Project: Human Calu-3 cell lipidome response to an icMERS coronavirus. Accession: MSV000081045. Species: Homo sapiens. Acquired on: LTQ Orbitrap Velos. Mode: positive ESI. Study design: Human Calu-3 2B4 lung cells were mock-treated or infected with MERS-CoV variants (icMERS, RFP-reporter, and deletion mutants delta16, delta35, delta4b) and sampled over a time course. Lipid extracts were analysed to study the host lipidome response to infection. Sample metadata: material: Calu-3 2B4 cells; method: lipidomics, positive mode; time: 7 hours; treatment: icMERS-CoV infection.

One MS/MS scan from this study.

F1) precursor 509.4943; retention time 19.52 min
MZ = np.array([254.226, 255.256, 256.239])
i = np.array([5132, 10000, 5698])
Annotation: Ion formula probably C32H63N2O2+. The selected precursor is its M+2 isotope peak.
